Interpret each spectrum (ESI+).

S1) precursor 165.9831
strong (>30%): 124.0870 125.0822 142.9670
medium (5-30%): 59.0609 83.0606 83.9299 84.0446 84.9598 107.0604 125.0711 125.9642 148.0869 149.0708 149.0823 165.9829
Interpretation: No confident match or formula. Observed at 8.5 min.

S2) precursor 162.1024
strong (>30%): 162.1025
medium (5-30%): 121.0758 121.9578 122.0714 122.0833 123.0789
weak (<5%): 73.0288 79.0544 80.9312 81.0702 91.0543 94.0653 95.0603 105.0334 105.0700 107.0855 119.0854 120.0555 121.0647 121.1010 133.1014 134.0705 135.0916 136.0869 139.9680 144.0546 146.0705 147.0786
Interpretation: Tentative composition C9H12N3+. Observed at 8.4 min.

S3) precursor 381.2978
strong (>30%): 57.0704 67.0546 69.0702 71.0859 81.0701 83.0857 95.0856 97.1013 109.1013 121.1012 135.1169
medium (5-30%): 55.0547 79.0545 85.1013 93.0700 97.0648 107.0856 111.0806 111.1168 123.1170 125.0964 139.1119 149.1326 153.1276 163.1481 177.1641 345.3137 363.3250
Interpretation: Tentative composition C23H41O4+. Observed at 8.5 min.
Assigned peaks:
177.1641 C13H21+
163.1481 C12H19+
153.1276 C10H17O+
149.1326 C11H17+
139.1119 C9H15O+
135.1169 C10H15+
125.0964 C8H13O+
123.1170 C9H15+
121.1012 C9H13+
111.1168 C8H15+
111.0806 C7H11O+
109.1013 C8H13+
107.0856 C8H11+
97.1013 C7H13+
97.0648 C6H9O+
95.0856 C7H11+
93.0700 C7H9+
85.1013 C6H13+
83.0857 C6H11+
81.0701 C6H9+
79.0545 C6H7+
71.0859 C5H11+
69.0702 C5H9+
67.0546 C5H7+
57.0704 C4H9+
55.0547 C4H7+

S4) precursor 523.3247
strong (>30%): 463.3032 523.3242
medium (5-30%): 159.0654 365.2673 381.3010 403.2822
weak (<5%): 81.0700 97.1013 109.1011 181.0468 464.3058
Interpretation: Ion C27H48NaO8+, likely [M+Na]+ of C27H48O8; structure open. Observed at 8.6 min.
Possible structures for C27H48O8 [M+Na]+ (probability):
2,3-diacetyloxypropyl 12-acetyloxyoctadecanoate, CCCCCCC(CCCCCCCCCCC(=O)OCC(COC(C)=O)OC(C)=O)OC(C)=O: 0.30
1,3-diacetyloxypropan-2-yl 12-acetyloxyoctadecanoate, CCCCCCC(CCCCCCCCCCC(=O)OC(COC(C)=O)COC(C)=O)OC(C)=O: 0.13
CCCCCCCC(CCCCCCCCCC(=O)OCC(COC(C)=O)OC(C)=O)OC(C)=O: 0.10
2,3-diacetyloxypropyl 10-acetyloxyoctadecanoate, CCCCCCCCC(CCCCCCCCC(=O)OCC(COC(C)=O)OC(C)=O)OC(C)=O: 0.05
2,3-diacetyloxypropyl 3-acetyloxyoctadecanoate, CCCCCCCCCCCCCCCC(CC(=O)OCC(COC(C)=O)OC(C)=O)OC(C)=O: 0.04
not listed: 0.38
Assigned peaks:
523.3242 C27H48NaO8+ precursor
463.3032 C25H44NaO6+ (loss of C2H4O2)
403.2822 C23H40NaO4+ (loss of C4H8O4)
381.3010 C23H41O4+ (loss of C4H7NaO4)
181.0468 C7H10NaO4+
159.0654 C7H11O4+
109.1011 C8H13+
97.1013 C7H13+
81.0700 C6H9+

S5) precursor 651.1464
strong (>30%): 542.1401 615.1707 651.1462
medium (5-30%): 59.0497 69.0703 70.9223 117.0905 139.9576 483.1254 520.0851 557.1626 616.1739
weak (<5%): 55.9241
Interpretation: Mass differences fit HCl to 615.1707. Fragments with one fitting formula: 69.0703 C5H9+, 59.0497 C3H7O+. Observed at 8.5 min.

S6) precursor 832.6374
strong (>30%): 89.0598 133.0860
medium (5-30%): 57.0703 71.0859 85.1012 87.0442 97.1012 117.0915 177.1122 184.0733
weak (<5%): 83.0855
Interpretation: Ion C42H90NO14+, likely [M+NH4]+ of C42H86O14; structure open. Observed at 8.4 min.
Possible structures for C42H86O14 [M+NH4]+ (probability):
CCCCCCCCCCCCCCCCOCCOCCOCCOCCOCCOCCOCCOCCOCCOCCOCCOCCOCCO: 0.46
not listed: 0.54
Assigned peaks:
177.1122 C8H17O4+
133.0860 C6H13O3+
117.0915 C6H13O2+
97.1012 C7H13+
89.0598 C4H9O2+
87.0442 C4H7O2+
85.1012 C6H13+
83.0855 C6H11+
71.0859 C5H11+
57.0703 C4H9+

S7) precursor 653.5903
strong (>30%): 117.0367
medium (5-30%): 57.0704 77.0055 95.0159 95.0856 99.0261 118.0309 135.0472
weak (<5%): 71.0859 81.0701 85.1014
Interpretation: Tentative formulas, best first: C41H81O3S+, score 0.31. Fragments with one fitting formula: 95.0856 C7H11+, 57.0704 C4H9+. Observed at 8.5 min.

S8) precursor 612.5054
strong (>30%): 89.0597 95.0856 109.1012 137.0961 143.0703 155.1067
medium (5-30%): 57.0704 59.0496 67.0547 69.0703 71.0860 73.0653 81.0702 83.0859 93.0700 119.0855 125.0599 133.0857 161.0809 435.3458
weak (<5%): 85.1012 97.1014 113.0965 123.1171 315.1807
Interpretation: Ion C32H70NO9+, likely [M+NH4]+ of C32H66O9; structure open. This scan alone may not settle the call. Observed at 8.6 min.
Possible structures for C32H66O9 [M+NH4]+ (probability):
CCCCCCCCCCCCCCCCOCCOCCOCCOCCOCCOCCOCCOCCO: 0.49
not listed: 0.51
Assigned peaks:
315.1807 C16H27O6+
161.0809 C7H13O4+
155.1067 C9H15O2+
143.0703 C7H11O3+
137.0961 C9H13O+
125.0599 C7H9O2+
123.1171 C9H15+
119.0855 C9H11+
113.0965 C7H13O+
109.1012 C8H13+
97.1014 C7H13+
95.0856 C7H11+
93.0700 C7H9+
85.1012 C6H13+
83.0859 C6H11+
81.0702 C6H9+
73.0653 C4H9O+
71.0860 C5H11+
69.0703 C5H9+
67.0547 C5H7+
59.0496 C3H7O+
57.0704 C4H9+

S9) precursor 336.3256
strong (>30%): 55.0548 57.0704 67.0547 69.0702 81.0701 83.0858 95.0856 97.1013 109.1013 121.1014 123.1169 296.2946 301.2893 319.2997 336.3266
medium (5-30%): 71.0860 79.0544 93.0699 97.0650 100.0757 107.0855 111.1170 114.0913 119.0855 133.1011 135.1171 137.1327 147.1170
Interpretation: Tentatively the lipid FA 22:2 amide (C22H41NO, [M+H]+). Observed at 8.4 min.
Assigned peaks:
336.3266 C22H42NO+ precursor
319.2997 C22H39O+ (loss of NH3)
301.2893 C22H37+ (loss of H2O + NH3)
296.2946 C19H38NO+ (loss of C3H4)
147.1170 C11H15+ (loss of C11H27NO)
137.1327 C10H17+ (loss of C12H25NO)
135.1171 C10H15+
133.1011 C10H13+
123.1169 C9H15+
121.1014 C9H13+
119.0855 C9H11+
114.0913 C6H12NO+
111.1170 C8H15+
109.1013 C8H13+
107.0855 C8H11+
100.0757 C5H10NO+
97.1013 C7H13+
97.0650 C6H9O+
95.0856 C7H11+
93.0699 C7H9+
83.0858 C6H11+
81.0701 C6H9+
79.0544 C6H7+
71.0860 C5H11+
69.0702 C5H9+
67.0547 C5H7+
57.0704 C4H9+
55.0548 C4H7+

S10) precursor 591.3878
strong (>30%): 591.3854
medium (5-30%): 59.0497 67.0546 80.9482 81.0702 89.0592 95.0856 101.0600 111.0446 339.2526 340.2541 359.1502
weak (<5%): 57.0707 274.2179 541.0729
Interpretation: Fragments with one fitting formula: 111.0446 C6H7O2+, 101.0600 C5H9O2+, 95.0856 C7H11+, 89.0592 C4H9O2+, 81.0702 C6H9+, 67.0546 C5H7+, 59.0497 C3H7O+. Possible markers: 89.0592 (polyethylene glycol unit). Observed at 8.5 min.

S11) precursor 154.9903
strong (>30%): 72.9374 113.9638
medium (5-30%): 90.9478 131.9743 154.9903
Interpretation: Reads as inorganic or metal-containing ion. Observed at 8.6 min.

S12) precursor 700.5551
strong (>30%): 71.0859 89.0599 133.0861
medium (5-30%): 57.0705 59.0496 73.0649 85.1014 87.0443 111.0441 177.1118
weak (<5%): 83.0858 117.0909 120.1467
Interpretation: [M+NH4]+ of C36H74O11; a weak lead is CCCCCCCCCCCCCCCCOCCOCCOCCOCCOCCOCCOCCOCCOCCOCCO or something close to it. Class: Organooxygen compounds. Observed at 8.5 min.
Possible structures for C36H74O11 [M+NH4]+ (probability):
CCCCCCCCCCCCCCCCOCCOCCOCCOCCOCCOCCOCCOCCOCCOCCO: 0.40
not listed: 0.60
Assigned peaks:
177.1118 C8H17O4+
133.0861 C6H13O3+
117.0909 C6H13O2+
111.0441 C6H7O2+
89.0599 C4H9O2+
87.0443 C4H7O2+
85.1014 C6H13+
83.0858 C6H11+
73.0649 C4H9O+
71.0859 C5H11+
59.0496 C3H7O+
57.0705 C4H9+

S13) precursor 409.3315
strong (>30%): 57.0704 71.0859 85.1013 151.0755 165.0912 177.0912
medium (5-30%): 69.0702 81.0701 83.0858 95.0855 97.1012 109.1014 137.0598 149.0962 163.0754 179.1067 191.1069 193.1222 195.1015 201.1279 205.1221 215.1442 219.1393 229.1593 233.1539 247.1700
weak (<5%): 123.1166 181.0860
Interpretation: Tentative composition C25H45O4+. This scan alone may not settle the call. Observed at 8.6 min.
Assigned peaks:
205.1221 C13H17O2+
201.1279 C14H17O+
195.1015 C11H15O3+
193.1222 C12H17O2+
191.1069 C12H15O2+
181.0860 C10H13O3+
179.1067 C11H15O2+
177.0912 C11H13O2+
165.0912 C10H13O2+
163.0754 C10H11O2+
151.0755 C9H11O2+
149.0962 C10H13O+
137.0598 C8H9O2+
123.1166 C9H15+
109.1014 C8H13+
97.1012 C7H13+
95.0855 C7H11+
85.1013 C6H13+
83.0858 C6H11+
81.0701 C6H9+
71.0859 C5H11+
69.0702 C5H9+
57.0704 C4H9+

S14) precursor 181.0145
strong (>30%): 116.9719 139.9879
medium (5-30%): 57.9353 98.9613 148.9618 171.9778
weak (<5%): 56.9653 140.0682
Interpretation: Reads as inorganic or metal-containing ion. Observed at 8.5 min.

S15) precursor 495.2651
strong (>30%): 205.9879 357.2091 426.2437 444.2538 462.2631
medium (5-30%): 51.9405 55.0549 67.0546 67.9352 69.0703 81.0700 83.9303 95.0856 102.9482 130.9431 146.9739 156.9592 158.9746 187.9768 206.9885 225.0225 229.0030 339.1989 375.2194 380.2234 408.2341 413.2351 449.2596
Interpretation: Fragments with one fitting formula: 95.0856 C7H11+, 81.0700 C6H9+, 69.0703 C5H9+, 67.0546 C5H7+, 55.0549 C4H7+. Observed at 8.5 min.

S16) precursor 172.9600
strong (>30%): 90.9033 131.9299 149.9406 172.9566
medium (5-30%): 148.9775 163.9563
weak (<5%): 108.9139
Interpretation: Reads as inorganic or metal-containing ion. Observed at 8.5 min.

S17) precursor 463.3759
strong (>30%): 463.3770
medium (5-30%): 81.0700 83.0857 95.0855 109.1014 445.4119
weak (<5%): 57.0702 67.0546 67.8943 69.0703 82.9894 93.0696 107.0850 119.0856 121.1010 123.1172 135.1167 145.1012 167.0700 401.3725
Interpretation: Fragments with one fitting formula: 145.1012 C11H13+, 135.1167 C10H15+, 123.1172 C9H15+, 121.1010 C9H13+, 119.0856 C9H11+, 109.1014 C8H13+, 107.0850 C8H11+, 95.0855 C7H11+, 93.0696 C7H9+, 83.0857 C6H11+, 81.0700 C6H9+, 69.0703 C5H9+, 67.0546 C5H7+, 57.0702 C4H9+. Observed at 8.4 min.

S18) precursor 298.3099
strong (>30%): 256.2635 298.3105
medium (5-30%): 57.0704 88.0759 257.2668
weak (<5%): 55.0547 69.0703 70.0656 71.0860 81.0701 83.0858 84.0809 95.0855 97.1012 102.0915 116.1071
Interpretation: Ion C19H40NO+, likely [M+H]+ of C19H39NO; structure open. Observed at 8.6 min.
Assigned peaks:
298.3105 C19H40NO+ precursor
256.2635 C16H34NO+ (loss of C3H6)
116.1071 C6H14NO+ (loss of C13H26)
102.0915 C5H12NO+ (loss of C14H28)
97.1012 C7H13+
95.0855 C7H11+
88.0759 C4H10NO+
84.0809 C5H10N+
83.0858 C6H11+
81.0701 C6H9+
71.0860 C5H11+
70.0656 C4H8N+
69.0703 C5H9+
57.0704 C4H9+
55.0547 C4H7+

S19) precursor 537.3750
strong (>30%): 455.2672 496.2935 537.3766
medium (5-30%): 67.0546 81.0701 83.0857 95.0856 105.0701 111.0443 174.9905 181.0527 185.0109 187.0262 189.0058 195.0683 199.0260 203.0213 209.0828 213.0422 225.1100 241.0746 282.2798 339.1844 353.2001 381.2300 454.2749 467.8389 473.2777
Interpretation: The ion is C29H54NaO7+. This scan alone may not settle the call. Much of the strong signal is not assigned to this ion. Observed at 8.5 min.

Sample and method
Source: Mus musculus
MS platform: Q Exactive
Study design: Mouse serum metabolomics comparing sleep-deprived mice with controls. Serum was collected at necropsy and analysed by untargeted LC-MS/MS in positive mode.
Treatment: control (no sleep deprivation)
Material: serum
Extract: methanol-water (4:1)
Strain: C57BL/6N
Health: healthy
Method: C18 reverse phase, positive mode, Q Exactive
Data set: ONR Primary - plasma
Keywords: sleep, GNPS, plasma, metabolomics
